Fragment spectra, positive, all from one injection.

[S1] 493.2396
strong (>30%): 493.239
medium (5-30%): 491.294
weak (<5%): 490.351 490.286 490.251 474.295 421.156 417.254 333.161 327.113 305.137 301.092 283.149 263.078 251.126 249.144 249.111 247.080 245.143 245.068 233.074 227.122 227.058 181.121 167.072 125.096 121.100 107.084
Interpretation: Ion formula probably C24H38NaO9+. A better scan would help confirm this. tR 316 s.

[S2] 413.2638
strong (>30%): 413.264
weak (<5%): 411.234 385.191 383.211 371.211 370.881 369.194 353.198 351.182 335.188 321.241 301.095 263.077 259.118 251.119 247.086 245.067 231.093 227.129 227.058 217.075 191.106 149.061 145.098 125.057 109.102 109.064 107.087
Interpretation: Ion formula probably C24H38NaO4+. A better scan would help confirm this. tR 339 s.

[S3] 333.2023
strong (>30%): 333.203 [C20H29O4+ precursor] 149.059 [C9H9O2+] 105.034 [C7H5O+]
medium (5-30%): 331.186 331.146 316.261 308.221 290.210 245.069 244.203 235.083 231.053 229.075 217.077 197.010 181.041 165.051 150.063 149.133 [C11H17+] 135.118 [C10H15+] 135.080 [C9H11O+] 131.086 [C10H11+] 125.095 [C8H13O+] 121.065 [C8H9O+] 121.031 95.088 93.071 [C7H9+] 91.053 [C7H7+]
Interpretation: Ion formula probably C20H29O4+. A better scan would help confirm this. Estimated probability 0.79. tR 303 s.

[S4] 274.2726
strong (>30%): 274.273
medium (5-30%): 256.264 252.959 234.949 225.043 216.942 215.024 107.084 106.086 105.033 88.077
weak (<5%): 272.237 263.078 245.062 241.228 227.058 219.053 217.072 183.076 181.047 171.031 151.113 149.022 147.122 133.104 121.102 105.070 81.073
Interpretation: Ion formula probably C16H36NO2+. A better scan would help confirm this. tR 314 s.

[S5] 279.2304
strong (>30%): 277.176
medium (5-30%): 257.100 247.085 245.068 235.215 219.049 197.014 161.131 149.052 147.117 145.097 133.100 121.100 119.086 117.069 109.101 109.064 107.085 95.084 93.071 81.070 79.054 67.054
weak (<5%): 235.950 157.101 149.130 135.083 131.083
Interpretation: Ion formula probably C18H31O2+. A better scan would help confirm this. Much of the strong signal is not assigned to this ion. tR 322 s.

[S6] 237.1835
strong (>30%): 105.033 [C7H5O+]
medium (5-30%): 215.020 171.032 163.073 163.027 119.084 [C9H11+] 109.101 [C8H13+] 105.068 [C8H9+] 95.049 [C6H7O+] 77.038 [C6H5+]
weak (<5%): 234.951 221.064 197.012 181.052 153.022 151.111 [C10H15O+ loss of C5H10O] 147.003 133.102 [C10H13+] 121.065 91.054 [C7H7+] 79.053
Interpretation: C15H25O2+; most likely C15H24O2 as [M+H]+. No structure assigned. Estimated probability 0.90. tR 321 s.

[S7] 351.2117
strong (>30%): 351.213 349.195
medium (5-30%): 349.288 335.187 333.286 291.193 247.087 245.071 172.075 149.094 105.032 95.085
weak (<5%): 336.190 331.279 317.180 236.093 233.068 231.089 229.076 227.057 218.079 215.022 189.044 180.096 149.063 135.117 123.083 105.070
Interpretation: Mass differences fit C2H4O2 to 291.193. Formula: undetermined. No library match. tR 328 s.

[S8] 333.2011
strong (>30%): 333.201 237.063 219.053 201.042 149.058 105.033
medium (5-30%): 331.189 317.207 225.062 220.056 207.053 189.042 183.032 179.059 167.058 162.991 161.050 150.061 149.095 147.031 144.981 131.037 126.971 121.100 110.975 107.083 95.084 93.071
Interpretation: Ion formula probably C18H30NaO4+. Another ion of the same compound would help confirm this. Much of the strong signal is not assigned to this ion. tR 325 s.

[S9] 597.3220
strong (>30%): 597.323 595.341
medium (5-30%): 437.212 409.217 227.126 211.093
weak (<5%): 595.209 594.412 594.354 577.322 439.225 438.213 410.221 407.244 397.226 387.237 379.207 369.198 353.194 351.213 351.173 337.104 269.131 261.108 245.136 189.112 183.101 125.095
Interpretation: Ion formula C29H50NaO11+; adduct and structure open. tR 341 s.

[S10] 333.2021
strong (>30%): 165.054 [C9H9O3+] 149.059 [C9H9O2+] 121.028 [C7H5O2+]
medium (5-30%): 333.201 331.188 166.058 150.063 122.031 105.033 [C7H5O+]
weak (<5%): 290.211 245.072 215.021 199.063 197.012 137.061 135.078 123.081 109.101 95.086 95.048 93.071 81.068
Interpretation: Ion formula probably C20H29O4+. A better scan would help confirm this. Estimated probability 0.78. tR 305 s.

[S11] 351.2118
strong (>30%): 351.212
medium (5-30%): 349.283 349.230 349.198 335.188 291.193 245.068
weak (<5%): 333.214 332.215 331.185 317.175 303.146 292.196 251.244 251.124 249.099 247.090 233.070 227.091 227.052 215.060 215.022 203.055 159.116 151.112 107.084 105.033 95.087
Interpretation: Mass differences fit C2H4O2 to 291.193. Small ions: 95.087 C7H11+. Formula: undetermined. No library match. tR 329 s.

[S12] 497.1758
strong (>30%): 497.175 [C25H30NaO9+ precursor]
medium (5-30%): 495.285 381.092 [C19H18NaO7+] 261.108 [C13H18NaO4+] 233.078 [C11H14NaO4+]
weak (<5%): 494.292 467.262 449.253 431.254 382.094 353.205 335.189 [C19H27O5+] 319.181 305.097 [C14H18NaO6+] 283.177 277.063 263.079 [C10H15O8+] 262.109 245.134 234.082 209.116 195.107 177.114 [C8H17O4+] 171.101 157.082 [C6H14NaO3+] 125.095 119.085 [C9H11+] 95.087 [C7H11+]
Interpretation: C25H30NaO9+; most likely C25H30O9 as [M+Na]+. No structure assigned. A better scan would help confirm this. Estimated probability 0.86. tR 336 s.

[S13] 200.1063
strong (>30%): 200.106 [C13H14NO+ precursor] 109.052
medium (5-30%): 194.989 185.081 176.980 174.982 167.073 165.072 158.970 110.053 108.044 [C6H6NO+ loss of C7H8] 107.072 106.991 106.065 [C7H8N+ loss of C6H6O]
weak (<5%): 189.042 185.048 165.037 156.975 154.063 150.958 147.035 140.957 105.043 79.055 [C6H7+]
Interpretation: C13H14NO+; most likely C13H13NO as [M+H]+. No structure assigned. A better scan would help confirm this. Estimated probability 0.79. tR 305 s.

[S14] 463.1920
strong (>30%): 463.191 [C22H32NaO9+ precursor]
medium (5-30%): 461.283 461.252 347.109 [C16H20NaO7+]
weak (<5%): 461.176 460.330 460.278 460.244 446.334 349.165 349.117 348.113 341.153 273.164 271.115 263.078 [C10H15O8+] 261.109 255.156 [C12H24NaO4+] 251.128 247.091 245.134 234.082 233.076 [C11H14NaO4+] 227.126 171.108 170.116 125.095 121.101
Interpretation: C22H32NaO9+; most likely C22H32O9 as [M+Na]+. No structure assigned. A better scan would help confirm this. Estimated probability 0.80. tR 317 s.

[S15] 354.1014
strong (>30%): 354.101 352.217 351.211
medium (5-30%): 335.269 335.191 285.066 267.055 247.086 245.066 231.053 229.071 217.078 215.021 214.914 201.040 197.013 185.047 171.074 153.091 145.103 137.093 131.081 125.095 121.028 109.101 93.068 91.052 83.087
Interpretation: Small ions: 83.087 C6H11+. Formula: undetermined. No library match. tR 306 s.

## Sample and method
Organism or sample type: Homo sapiens
Mass spectrometer: impact
Material: Stool
Method: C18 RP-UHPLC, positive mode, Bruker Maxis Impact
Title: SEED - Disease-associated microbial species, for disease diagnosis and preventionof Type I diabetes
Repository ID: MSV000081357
